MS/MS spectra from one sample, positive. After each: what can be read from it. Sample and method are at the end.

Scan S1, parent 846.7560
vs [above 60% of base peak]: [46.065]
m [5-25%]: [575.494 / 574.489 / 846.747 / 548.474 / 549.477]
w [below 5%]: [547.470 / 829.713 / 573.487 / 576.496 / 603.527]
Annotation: Best ion formula, uncertain: C53H100NO6+.

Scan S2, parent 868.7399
vs [above 60% of base peak]: [547.472 [C35H63O4+]]
s [25-60%]: [868.737 [precursor] / 571.470]
m [5-25%]: [623.501 [C39H68NaO4+] / 601.518 / 287.237 [C20H31O+] / 851.710 [C53H96NaO6+ (NH3 lost)] / 573.486 / 203.179 [C15H23+] / 548.475 / 595.469 [C37H64NaO4+] / 575.501 / 269.226 [C20H29+] / 285.242 [C17H33O3+] / 337.273 [C21H37O3+] / 569.455 [C35H62NaO4+] / 624.506]
w [below 5%]: [121.101 [C9H13+] / 602.520 / 261.221 [C18H29O+] / 572.475 / 852.715 / 69.069 [C5H9+] / 597.488 / 243.211 / 117.069 / 599.500 / 177.163 / 161.133 / 95.085 / 83.085 / 549.483 / 81.070 / 135.115 / 259.206 / 105.069]
Annotation: Best ion formula, uncertain: C53H99NNaO6+. This ion alone may not settle the call.

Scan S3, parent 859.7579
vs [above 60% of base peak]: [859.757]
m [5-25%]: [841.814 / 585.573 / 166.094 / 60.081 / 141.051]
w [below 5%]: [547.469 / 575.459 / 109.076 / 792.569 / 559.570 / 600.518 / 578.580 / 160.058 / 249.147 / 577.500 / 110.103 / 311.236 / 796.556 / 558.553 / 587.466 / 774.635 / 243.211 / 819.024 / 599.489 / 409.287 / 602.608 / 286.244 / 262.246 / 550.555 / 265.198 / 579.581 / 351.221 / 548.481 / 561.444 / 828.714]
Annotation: Best ion formula, uncertain: C54H100NO6+. The selected precursor is its M+1 isotope peak.

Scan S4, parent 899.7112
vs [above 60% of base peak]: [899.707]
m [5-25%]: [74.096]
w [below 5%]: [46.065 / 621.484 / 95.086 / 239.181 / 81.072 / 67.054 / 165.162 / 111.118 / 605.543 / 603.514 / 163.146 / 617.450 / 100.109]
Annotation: Fragments with one fitting formula: 95.086 C7H11+, 74.096 C4H12N+, 67.054 C5H7+, 46.065 C2H8N+.

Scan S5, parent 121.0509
vs [above 60% of base peak]: [121.051 [precursor]]
s [25-60%]: [94.040 [C4H4N3+ (HCN lost)]]
m [5-25%]: [67.029 [C3H3N2+ (C2H2N2 lost)]]
w [below 5%]: [52.019 [C3H2N+ (C2H3N3 lost)] / 43.029 / 77.037]
Annotation: Likely Purine, c1ncc2nc[nH]c2n1 (C5H4N4, [M+H]+).
Possible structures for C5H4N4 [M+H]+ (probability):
- Purine, c1ncc2nc[nH]c2n1: 0.86
- not listed: 0.14

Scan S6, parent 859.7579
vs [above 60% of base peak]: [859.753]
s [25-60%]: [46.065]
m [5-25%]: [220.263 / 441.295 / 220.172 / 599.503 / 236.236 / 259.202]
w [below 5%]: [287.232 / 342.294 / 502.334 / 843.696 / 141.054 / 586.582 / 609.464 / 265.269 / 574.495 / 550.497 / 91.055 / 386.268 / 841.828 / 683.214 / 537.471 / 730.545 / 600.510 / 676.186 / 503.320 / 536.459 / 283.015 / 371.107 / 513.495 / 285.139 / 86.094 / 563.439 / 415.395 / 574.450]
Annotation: Fragments with one fitting formula: 91.055 C7H7+, 46.065 C2H8N+.

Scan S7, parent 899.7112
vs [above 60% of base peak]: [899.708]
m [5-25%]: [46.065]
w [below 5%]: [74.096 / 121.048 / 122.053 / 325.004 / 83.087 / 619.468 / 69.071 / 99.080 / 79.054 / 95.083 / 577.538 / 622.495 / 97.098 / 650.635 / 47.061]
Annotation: Fragments with one fitting formula: 79.054 C6H7+, 74.096 C4H12N+, 46.065 C2H8N+.

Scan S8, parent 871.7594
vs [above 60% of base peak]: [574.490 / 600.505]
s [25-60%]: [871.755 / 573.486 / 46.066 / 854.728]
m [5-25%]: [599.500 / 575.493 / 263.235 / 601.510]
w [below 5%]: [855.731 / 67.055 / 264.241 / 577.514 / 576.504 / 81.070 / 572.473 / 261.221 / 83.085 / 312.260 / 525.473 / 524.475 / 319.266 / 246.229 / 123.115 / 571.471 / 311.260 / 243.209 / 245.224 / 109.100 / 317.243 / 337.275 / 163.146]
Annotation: The ion is C55H100NO6+. The selected precursor is its M+1 isotope peak.

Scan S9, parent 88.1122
vs [above 60% of base peak]: [46.065 [C2H8N+ (C3H6 lost)] / 43.054 [C3H7+ (C2H7N lost)]]
s [25-60%]: [41.039 [C3H5+ (C2H9N lost)]]
m [5-25%]: [88.113 / 60.081 [C3H10N+ (C2H4 lost)] / 44.050 [C2H6N+ (C3H8 lost)] / 58.065 [C3H8N+ (C2H6 lost)]]
w [below 5%]: [55.957 / 43.018 / 55.934 / 71.929 / 72.936]
Annotation: C5H14N+; most likely C5H13N as [M+H]+. No structure assigned. Class: Organonitrogen compounds.
Possible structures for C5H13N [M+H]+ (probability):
- N-ethylpropan-1-amine, CCCNCC: 0.16
- N,N-dimethylpropan-1-amine, CCCN(C)C: 0.08
- N-ethylpropan-2-amine, CCNC(C)C: 0.04
- methanidyl-methyl-propan-2-ylazanium, [CH2-][NH+](C)C(C)C: 0.03
- not listed: 0.69

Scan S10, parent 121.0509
vs [above 60% of base peak]: [121.051 [precursor]]
s [25-60%]: [94.040 [C4H4N3+ (HCN lost)]]
m [5-25%]: [67.029 [C3H3N2+ (C2H2N2 lost)]]
w [below 5%]: [52.018 [C3H2N+ (C2H3N3 lost)] / 43.030 / 104.022 / 55.054]
Annotation: Likely Purine, c1ncc2nc[nH]c2n1 (C5H4N4, [M+H]+).
Possible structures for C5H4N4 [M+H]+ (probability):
- Purine, c1ncc2nc[nH]c2n1: 0.86
- not listed: 0.14

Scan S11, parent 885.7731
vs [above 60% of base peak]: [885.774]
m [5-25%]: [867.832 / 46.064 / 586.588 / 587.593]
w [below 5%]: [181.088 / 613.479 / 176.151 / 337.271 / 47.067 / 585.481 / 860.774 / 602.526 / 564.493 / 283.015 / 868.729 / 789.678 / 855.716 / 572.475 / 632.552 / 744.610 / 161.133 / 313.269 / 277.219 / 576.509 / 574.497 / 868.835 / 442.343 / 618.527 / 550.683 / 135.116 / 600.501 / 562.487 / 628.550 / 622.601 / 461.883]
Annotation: Fragments with one fitting formula: 161.133 C12H17+, 135.116 C10H15+, 46.064 C2H8N+.

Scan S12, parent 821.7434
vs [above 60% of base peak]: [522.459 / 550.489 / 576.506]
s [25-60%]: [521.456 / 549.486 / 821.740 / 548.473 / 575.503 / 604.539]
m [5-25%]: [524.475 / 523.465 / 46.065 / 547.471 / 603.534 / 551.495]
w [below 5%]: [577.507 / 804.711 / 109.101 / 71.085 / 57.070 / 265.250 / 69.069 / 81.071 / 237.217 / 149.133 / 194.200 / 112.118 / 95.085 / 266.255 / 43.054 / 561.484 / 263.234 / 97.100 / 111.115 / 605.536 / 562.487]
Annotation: The ion is C51H98NO6+. The selected precursor is its M+1 isotope peak.

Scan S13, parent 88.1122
vs [above 60% of base peak]: [46.065 [C2H8N+ (C3H6 lost)]]
s [25-60%]: [43.054 [C3H7+ (C2H7N lost)] / 41.039 [C3H5+ (C2H9N lost)]]
m [5-25%]: [88.111 [precursor] / 60.081 [C3H10N+ (C2H4 lost)] / 44.050 [C2H6N+ (C3H8 lost)]]
w [below 5%]: [55.934 / 43.966 / 55.958 / 45.033 / 59.930 / 58.065 / 60.043 / 69.934 / 43.017]
Annotation: C5H14N+; most likely C5H13N as [M+H]+. No structure assigned. Class: Organonitrogen compounds.
Possible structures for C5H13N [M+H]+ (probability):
- N-ethylpropan-1-amine, CCCNCC: 0.16
- N,N-dimethylpropan-1-amine, CCCN(C)C: 0.08
- N-ethylpropan-2-amine, CCNC(C)C: 0.04
- methanidyl-methyl-propan-2-ylazanium, [CH2-][NH+](C)C(C)C: 0.03
- not listed: 0.69

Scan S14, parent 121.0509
vs [above 60% of base peak]: [121.051 [precursor] / 94.040 [C4H4N3+ (HCN lost)]]
m [5-25%]: [67.029 [C3H3N2+ (C2H2N2 lost)] / 52.018 [C3H2N+ (C2H3N3 lost)]]
w [below 5%]: [43.029 / 43.041 / 65.040]
Annotation: Likely Purine, c1ncc2nc[nH]c2n1 (C5H4N4, [M+H]+).
Possible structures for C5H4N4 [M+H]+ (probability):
- Purine, c1ncc2nc[nH]c2n1: 0.86
- not listed: 0.14

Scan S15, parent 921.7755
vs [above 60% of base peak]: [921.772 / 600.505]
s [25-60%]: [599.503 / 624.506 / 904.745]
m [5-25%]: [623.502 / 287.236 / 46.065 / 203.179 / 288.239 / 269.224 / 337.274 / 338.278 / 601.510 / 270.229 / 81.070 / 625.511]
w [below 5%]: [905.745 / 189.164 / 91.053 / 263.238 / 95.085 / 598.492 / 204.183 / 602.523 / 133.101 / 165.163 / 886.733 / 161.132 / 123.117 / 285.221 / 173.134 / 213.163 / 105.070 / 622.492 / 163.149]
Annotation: The ion is C59H102NO6+. The selected precursor is its M+1 isotope peak.

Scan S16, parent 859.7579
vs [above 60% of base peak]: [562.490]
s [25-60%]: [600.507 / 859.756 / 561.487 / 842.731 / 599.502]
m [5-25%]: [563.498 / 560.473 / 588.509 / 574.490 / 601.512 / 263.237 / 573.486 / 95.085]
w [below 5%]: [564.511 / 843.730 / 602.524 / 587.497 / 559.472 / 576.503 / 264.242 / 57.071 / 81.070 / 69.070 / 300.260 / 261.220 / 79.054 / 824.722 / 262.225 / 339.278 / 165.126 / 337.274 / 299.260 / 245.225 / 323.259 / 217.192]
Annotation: The ion is C54H100NO6+. The selected precursor is its M+1 isotope peak.

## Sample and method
Organism: Homo sapiens
Instrument: 6545 Q-TOF LC/MS
Study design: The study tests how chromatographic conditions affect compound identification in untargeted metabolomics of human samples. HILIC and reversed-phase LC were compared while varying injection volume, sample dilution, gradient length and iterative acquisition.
Run details: dose: 40 uL injection
Data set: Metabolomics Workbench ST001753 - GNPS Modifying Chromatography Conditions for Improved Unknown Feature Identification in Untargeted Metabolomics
